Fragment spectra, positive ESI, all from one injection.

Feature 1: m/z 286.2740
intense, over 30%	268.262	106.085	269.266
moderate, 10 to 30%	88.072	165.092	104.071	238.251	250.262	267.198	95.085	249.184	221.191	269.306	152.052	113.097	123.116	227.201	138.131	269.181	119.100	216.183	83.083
Composition C17H36NO2+; not identified further. Some main peaks are unassigned, so the spectrum may be mixed. It comes off at 5.3 min.

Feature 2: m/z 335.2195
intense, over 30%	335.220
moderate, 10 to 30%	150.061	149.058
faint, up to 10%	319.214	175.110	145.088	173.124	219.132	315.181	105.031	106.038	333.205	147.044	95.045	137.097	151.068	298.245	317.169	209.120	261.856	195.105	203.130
Best ion formula, uncertain: C18H32NaO4+. This scan alone may not settle the call. It comes off at 5.4 min.

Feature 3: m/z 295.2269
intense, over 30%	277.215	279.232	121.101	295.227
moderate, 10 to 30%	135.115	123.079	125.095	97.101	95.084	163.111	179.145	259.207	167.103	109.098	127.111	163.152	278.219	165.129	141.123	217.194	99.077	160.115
Composition C18H31O3+; not identified further. It comes off at 5.4 min.

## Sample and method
Sample origin: Homo sapiens
Acquired on: maXis
Study design: Surface skin metabolomics of surfers sampled at different body sites, plus a surfboard sample. Volunteers were each swabbed at nine body sites. The design allows comparison of body sites.
Preparation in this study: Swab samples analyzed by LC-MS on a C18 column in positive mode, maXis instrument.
Run details: method: C18 column, positive mode, maXis; material: skin swab, head
Title: Surferbiome London
